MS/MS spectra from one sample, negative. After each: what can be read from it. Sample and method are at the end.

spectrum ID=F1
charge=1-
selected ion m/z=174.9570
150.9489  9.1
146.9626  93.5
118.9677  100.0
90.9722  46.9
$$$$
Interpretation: Reads as calcium adduct ion (CaC3H3O6-). tR 22.2 min. Collision energy 53.

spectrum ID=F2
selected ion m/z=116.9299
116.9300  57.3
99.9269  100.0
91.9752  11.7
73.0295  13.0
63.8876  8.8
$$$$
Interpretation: Reads as inorganic or metal-containing ion. The spectrum may be mixed. tR 22.2 min. Collision energy 53.

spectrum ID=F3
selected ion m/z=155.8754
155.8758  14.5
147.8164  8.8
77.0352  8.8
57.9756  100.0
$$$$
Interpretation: Reads as inorganic or metal-containing ion. A better scan would help confirm this. tR 22.2 min. Collision energy 53.

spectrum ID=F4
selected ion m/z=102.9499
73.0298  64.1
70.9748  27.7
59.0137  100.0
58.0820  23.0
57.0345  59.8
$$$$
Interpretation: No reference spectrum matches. Formula: undetermined. The spectrum may be mixed. tR 22.3 min. Collision energy 53.

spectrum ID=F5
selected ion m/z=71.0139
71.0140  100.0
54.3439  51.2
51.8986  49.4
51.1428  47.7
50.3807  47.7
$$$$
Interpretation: Ion formula probably C3H3O2-. This ion alone may not settle the call. Much of the strong signal is not assigned to this ion. tR 22.3 min. Collision energy 53.

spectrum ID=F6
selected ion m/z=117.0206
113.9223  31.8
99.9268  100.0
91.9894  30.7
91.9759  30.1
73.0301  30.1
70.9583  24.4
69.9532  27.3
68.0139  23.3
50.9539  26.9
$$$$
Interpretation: Reads as inorganic or metal-containing ion. The spectrum may be mixed. tR 22.3 min. Collision energy 53.

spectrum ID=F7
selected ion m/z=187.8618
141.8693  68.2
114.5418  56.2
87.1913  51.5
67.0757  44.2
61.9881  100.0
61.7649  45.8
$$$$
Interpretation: Reads as inorganic or metal-containing ion. A better scan would help confirm this. tR 22.4 min. Collision energy 53.

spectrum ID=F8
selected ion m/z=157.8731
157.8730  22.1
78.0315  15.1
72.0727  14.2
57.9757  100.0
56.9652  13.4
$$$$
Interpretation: Reads as inorganic or metal-containing ion. tR 22.4 min. Collision energy 53.

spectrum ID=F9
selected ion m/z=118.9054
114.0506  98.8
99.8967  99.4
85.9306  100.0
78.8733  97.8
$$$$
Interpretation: Reads as inorganic or metal-containing ion. tR 22.5 min. Collision energy 53.

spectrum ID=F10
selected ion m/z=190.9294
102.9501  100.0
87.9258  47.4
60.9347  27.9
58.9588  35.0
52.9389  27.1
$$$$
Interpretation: Reads as inorganic or metal-containing ion. tR 22.5 min. Collision energy 53.

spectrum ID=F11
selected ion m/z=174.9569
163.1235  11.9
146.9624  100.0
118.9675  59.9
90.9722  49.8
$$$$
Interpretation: Reads as calcium adduct ion (CaC3H3O6-). tR 22.5 min. Collision energy 53.

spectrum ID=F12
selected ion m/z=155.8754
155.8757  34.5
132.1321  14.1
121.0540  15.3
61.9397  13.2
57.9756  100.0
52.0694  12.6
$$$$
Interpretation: Reads as inorganic or metal-containing ion. A better scan would help confirm this. tR 22.6 min. Collision energy 53.

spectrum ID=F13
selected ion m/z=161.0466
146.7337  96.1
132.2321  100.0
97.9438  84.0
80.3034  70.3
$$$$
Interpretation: Ion formula probably C7H5N4O-. A better scan would help confirm this. The spectrum may be mixed. tR 22.7 min. Collision energy 53.

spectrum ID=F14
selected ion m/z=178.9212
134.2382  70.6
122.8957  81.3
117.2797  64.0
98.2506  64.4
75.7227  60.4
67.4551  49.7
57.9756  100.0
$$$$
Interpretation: Reads as inorganic or metal-containing ion. A better scan would help confirm this. tR 22.7 min. Collision energy 53.

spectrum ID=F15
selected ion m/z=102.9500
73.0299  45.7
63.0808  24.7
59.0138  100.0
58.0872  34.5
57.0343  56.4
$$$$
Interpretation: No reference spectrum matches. Formula: undetermined. The spectrum may be mixed. tR 22.7 min. Collision energy 53.

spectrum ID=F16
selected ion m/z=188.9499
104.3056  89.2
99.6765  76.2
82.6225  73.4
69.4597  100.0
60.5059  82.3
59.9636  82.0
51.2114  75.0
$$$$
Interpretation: Reads as inorganic or metal-containing ion. A better scan would help confirm this. tR 22.7 min. Collision energy 53.

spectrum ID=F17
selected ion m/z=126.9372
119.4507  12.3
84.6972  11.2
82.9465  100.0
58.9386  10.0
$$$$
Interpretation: Reads as inorganic or metal-containing ion. A better scan would help confirm this. tR 22.8 min. Collision energy 53.

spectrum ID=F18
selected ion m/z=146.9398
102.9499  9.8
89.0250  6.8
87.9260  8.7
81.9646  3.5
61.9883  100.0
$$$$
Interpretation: Reads as inorganic or metal-containing ion. A better scan would help confirm this. The spectrum may be mixed. tR 22.8 min. Collision energy 53.

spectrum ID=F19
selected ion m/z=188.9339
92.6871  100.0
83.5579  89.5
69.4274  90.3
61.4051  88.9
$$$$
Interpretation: Reads as inorganic or metal-containing ion. A better scan would help confirm this. The spectrum may be mixed. tR 22.8 min. Collision energy 53.

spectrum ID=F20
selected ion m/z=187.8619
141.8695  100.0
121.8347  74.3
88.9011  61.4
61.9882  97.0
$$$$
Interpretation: Reads as inorganic or metal-containing ion. tR 22.8 min. Collision energy 53.

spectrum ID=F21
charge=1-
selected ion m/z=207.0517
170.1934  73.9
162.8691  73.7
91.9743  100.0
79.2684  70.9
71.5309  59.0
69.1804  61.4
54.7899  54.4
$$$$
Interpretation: Ion formula probably C8H7N4O3-. This ion alone may not settle the call. Much of the strong signal is not assigned to this ion. tR 22.8 min. Collision energy 53.

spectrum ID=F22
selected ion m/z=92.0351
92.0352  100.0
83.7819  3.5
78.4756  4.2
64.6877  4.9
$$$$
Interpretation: Ion formula probably C2H6NO3-. A better scan would help confirm this. tR 22.9 min. Collision energy 53.

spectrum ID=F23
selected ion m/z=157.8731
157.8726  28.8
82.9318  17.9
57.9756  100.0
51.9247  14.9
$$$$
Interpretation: Reads as inorganic or metal-containing ion. tR 22.9 min. Collision energy 53.

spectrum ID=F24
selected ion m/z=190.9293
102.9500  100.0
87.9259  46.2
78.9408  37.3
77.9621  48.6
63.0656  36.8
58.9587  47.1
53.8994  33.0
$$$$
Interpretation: Reads as inorganic or metal-containing ion. tR 22.9 min. Collision energy 53.

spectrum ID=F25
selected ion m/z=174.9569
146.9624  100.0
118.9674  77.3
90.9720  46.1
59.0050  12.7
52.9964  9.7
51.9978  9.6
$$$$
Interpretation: Reads as calcium adduct ion (CaC3H3O6-). tR 22.9 min. Collision energy 53.

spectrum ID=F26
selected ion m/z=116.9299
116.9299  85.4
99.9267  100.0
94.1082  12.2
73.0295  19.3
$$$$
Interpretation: Reads as inorganic or metal-containing ion. A better scan would help confirm this. The spectrum may be mixed. tR 23.0 min. Collision energy 53.

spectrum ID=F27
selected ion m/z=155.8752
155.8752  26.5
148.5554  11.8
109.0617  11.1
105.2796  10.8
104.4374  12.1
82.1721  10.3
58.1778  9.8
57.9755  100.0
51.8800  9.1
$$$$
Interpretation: Reads as inorganic or metal-containing ion. A better scan would help confirm this. tR 23.0 min. Collision energy 53.

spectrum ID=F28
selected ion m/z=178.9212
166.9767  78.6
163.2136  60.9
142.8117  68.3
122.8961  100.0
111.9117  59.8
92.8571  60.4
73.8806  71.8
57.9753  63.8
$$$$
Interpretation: Reads as inorganic or metal-containing ion. tR 23.1 min. Collision energy 53.

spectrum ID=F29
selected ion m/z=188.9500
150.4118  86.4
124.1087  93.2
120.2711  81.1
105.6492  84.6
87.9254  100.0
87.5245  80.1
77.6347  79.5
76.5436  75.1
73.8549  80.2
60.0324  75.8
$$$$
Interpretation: Reads as inorganic or metal-containing ion. A better scan would help confirm this. tR 23.1 min. Collision energy 53.

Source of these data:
Organism: Rattus norvegicus
MS platform: Thermo Q Exactive Orbitrap
Preparation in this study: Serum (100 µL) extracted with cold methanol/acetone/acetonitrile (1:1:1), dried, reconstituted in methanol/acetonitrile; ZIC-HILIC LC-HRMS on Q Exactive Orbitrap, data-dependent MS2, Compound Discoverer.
This injection: material: serum; time: 3 weeks treatment; health: control (group housed); treatment: vehicle (saline); chromatography: HILIC; SeQuant ZIC-HILIC (150 x 2.1mm,5um)
Dataset: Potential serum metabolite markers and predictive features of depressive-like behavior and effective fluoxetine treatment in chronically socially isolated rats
